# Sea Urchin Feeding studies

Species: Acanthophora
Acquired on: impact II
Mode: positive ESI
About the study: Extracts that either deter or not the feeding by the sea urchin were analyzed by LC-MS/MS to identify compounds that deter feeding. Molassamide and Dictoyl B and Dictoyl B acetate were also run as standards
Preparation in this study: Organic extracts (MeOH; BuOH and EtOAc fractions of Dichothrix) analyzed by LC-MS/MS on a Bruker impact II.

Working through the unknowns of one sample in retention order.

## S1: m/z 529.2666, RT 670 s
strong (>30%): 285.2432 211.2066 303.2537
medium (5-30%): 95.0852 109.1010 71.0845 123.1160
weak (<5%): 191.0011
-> Ion formula C23H45O11S+; adduct and structure open.

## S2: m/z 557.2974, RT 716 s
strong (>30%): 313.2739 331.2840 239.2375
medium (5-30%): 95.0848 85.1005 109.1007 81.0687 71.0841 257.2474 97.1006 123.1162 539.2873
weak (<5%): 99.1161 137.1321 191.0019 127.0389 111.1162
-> A weak lead: SQMG 16:0, C25H48O11S, [M+H]+.
Assigned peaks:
- 81.0687 = C6H9+
- 85.1005 = C6H13+
- 95.0848 = C7H11+
- 97.1006 = C7H13+
- 99.1161 = C7H15+
- 109.1007 = C8H13+
- 123.1162 = C9H15+
- 137.1321 = C10H17+
- 191.0019 = C2H7O10+
- 239.2375 = C16H31O+
- 257.2474 = C16H33O2+
- 313.2739 = C19H37O3+
- 331.2840 = C19H39O4+
- 539.2873 = C25H47O10S+

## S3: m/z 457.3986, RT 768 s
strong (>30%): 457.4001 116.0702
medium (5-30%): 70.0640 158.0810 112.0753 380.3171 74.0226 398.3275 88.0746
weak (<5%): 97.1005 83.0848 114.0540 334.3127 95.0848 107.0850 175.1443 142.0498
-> Fragments with one fitting formula: 158.0810 C7H12NO3+, 116.0702 C5H10NO2+, 114.0540 C5H8NO2+, 97.1005 C7H13+, 88.0746 C4H10NO+, 83.0848 C6H11+, 74.0226 C2H4NO2+.

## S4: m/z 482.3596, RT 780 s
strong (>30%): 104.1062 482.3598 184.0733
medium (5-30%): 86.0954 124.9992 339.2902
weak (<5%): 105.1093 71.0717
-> Probably LPC O-16:0, C24H52NO6P, as [M+H]+.
Assigned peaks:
- 86.0954 = C5H12N+
- 104.1062 = C5H14NO+
- 124.9992 = C2H6O4P+
- 184.0733 = C5H15NO4P+
- 339.2902 = C21H39O3+
- 482.3598 = precursor

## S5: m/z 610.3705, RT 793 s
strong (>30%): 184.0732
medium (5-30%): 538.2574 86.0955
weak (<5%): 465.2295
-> Probably PC 21:1;O2, C29H56NO10P, as [M+H]+.
Assigned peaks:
- 86.0955 = C5H12N+
- 184.0732 = C5H15NO4P+

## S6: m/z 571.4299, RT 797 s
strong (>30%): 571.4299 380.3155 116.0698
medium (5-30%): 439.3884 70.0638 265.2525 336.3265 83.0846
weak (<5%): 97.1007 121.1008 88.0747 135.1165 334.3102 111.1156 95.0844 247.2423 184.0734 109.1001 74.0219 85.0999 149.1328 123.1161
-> Neutral losses: C5H8O4 to 439.3884. Fragments with one fitting formula: 116.0698 C5H10NO2+, 97.1007 C7H13+, 83.0846 C6H11+. Ranked ion formulas (unconfirmed): C31H59N2O7+, score 0.32.

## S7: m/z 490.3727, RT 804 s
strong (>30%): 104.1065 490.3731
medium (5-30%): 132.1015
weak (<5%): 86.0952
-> Tentatively LDGCC 16:0, CCCCCCCCCCCCCCCC(=O)OCC(O)COC(OCC[N+](C)(C)C)C(=O)[O-] or a related isomer (C26H51NO7, [M+H]+).
Assigned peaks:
- 104.1065 = C5H14NO+
- 132.1015 = C6H14NO2+
- 490.3731 = precursor
Ranked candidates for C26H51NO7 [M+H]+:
- LDGCC 16:0, CCCCCCCCCCCCCCCC(=O)OCC(O)COC(OCC[N+](C)(C)C)C(=O)[O-], p=42%
- not listed, p=58%

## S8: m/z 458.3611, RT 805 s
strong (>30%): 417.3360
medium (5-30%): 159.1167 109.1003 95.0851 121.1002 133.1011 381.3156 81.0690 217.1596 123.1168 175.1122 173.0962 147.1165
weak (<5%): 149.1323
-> Ion formula probably C29H48NO3+. This ion alone may not settle the call.
Assigned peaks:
- 81.0690 = C6H9+
- 95.0851 = C7H11+
- 109.1003 = C8H13+
- 121.1002 = C9H13+
- 123.1168 = C9H15+
- 133.1011 = C10H13+
- 147.1165 = C11H15+
- 149.1323 = C11H17+
- 159.1167 = C12H15+
- 173.0962 = C12H13O+
- 175.1122 = C12H15O+
- 381.3156 = C27H41O+
- 417.3360 = C27H45O3+

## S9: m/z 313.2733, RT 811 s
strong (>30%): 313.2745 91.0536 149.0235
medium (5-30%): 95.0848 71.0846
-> A weak lead: MG 16:0, C19H38O4, [M+H-H2O]+.
Assigned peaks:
- 71.0846 = C5H11+
- 91.0536 = C7H7+
- 95.0848 = C7H11+
- 313.2745 = precursor

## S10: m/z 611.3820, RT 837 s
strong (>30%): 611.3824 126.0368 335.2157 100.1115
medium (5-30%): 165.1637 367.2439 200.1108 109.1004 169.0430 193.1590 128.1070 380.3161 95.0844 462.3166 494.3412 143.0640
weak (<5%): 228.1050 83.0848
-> [M+H]+ of C31H54N4O6S; probably CCCC(CCC(C)C1OC(=O)C(C)NC(=O)C(C(C)CC)N(C)C(=O)C2(C)CSC(=N2)C(C)NC(=O)C1(C)C)OC or a near isomer. Likely class: Peptidomimetics.
Assigned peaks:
- 83.0848 = C6H11+
- 95.0844 = C7H11+
- 100.1115 = C6H14N+
- 109.1004 = C8H13+
- 126.0368 = C6H8NS+
- 128.1070 = C7H14NO+
- 143.0640 = C6H11N2S+
- 165.1637 = C12H21+
- 169.0430 = C7H9N2OS+
- 193.1590 = C13H21O+
- 200.1108 = C10H18NOS+
- 228.1050 = C11H18NO2S+
- 367.2439 = C19H33N3O4+•
- 380.3161 = C23H42NO3+
- 494.3412 = C27H48N3O3S+
- 611.3824 = precursor
Ranked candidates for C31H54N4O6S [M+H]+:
- CCCC(CCC(C)C1OC(=O)C(C)NC(=O)C(C(C)CC)N(C)C(=O)C2(C)CSC(=N2)C(C)NC(=O)C1(C)C)OC, p=73%
- not listed, p=27%

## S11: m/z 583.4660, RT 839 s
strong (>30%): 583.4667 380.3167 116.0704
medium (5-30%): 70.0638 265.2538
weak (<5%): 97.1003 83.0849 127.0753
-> Fragments with one fitting formula: 116.0704 C5H10NO2+, 97.1003 C7H13+, 83.0849 C6H11+. Ranked ion formulas (unconfirmed): C33H63N2O6+, score 0.21.

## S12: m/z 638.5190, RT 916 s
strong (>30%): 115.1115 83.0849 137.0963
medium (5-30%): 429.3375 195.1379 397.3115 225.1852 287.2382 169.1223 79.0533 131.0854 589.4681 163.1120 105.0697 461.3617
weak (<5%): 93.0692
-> Fragments with one fitting formula: 169.1223 C10H17O2+, 163.1120 C11H15O+, 137.0963 C9H13O+, 131.0854 C10H11+, 115.1115 C7H15O+, 105.0697 C8H9+, 83.0849 C6H11+, 79.0533 C6H7+.

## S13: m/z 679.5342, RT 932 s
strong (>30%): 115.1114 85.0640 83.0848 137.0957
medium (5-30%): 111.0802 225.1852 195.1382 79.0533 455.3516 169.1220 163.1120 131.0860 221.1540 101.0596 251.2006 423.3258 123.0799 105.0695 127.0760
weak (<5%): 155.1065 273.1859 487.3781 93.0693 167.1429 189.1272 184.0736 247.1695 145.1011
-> Likely formula C37H74O10 ([M+H]+, ion C37H75O10+).
Assigned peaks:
- 79.0533 = C6H7+
- 83.0848 = C6H11+
- 85.0640 = C5H9O+
- 93.0693 = C7H9+
- 101.0596 = C5H9O2+
- 105.0695 = C8H9+
- 111.0802 = C7H11O+
- 115.1114 = C7H15O+
- 123.0799 = C8H11O+
- 127.0760 = C7H11O2+
- 131.0860 = C10H11+
- 137.0957 = C9H13O+
- 155.1065 = C9H15O2+
- 163.1120 = C11H15O+
- 167.1429 = C11H19O+
- 169.1220 = C10H17O2+
- 195.1382 = C12H19O2+
- 221.1540 = C14H21O2+
- 225.1852 = C14H25O2+
- 251.2006 = C16H27O2+
Ranked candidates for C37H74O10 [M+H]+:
- 4,6,8,10,12,14,16,18,20,22-decamethoxyheptacos-1-ene, C=CCC(CC(CC(CC(CC(CC(CC(CC(CC(CC(CCCCC)OC)OC)OC)OC)OC)OC)OC)OC)OC)OC, p=44%
- not listed, p=56%

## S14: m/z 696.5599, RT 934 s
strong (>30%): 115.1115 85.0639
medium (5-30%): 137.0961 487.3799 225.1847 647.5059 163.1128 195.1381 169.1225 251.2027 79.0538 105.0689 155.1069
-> Tentatively 4,6,8,10,12,14,16,18,20,22-decamethoxyheptacos-1-ene, C=CCC(CC(CC(CC(CC(CC(CC(CC(CC(CC(CCCCC)OC)OC)OC)OC)OC)OC)OC)OC)OC)OC or a related isomer (C37H74O10, [M+NH4]+).
Assigned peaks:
- 79.0538 = C6H7+
- 85.0639 = C5H9O+
- 105.0689 = C8H9+
- 115.1115 = C7H15O+
- 137.0961 = C9H13O+
- 155.1069 = C9H15O2+
- 169.1225 = C10H17O2+
- 195.1381 = C12H19O2+
- 225.1847 = C14H25O2+
- 647.5059 = C36H71O9+
Ranked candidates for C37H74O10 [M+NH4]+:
- 4,6,8,10,12,14,16,18,20,22-decamethoxyheptacos-1-ene, C=CCC(CC(CC(CC(CC(CC(CC(CC(CC(CC(CCCCC)OC)OC)OC)OC)OC)OC)OC)OC)OC)OC, p=65%
- not listed, p=35%

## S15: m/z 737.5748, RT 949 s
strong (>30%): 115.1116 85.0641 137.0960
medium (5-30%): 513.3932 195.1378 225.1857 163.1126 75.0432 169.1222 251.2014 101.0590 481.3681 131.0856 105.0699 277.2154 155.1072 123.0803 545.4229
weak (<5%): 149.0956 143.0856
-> Fragments with one fitting formula: 169.1222 C10H17O2+, 137.0960 C9H13O+, 131.0856 C10H11+, 123.0803 C8H11O+, 115.1116 C7H15O+, 105.0699 C8H9+, 75.0432 C3H7O2+.
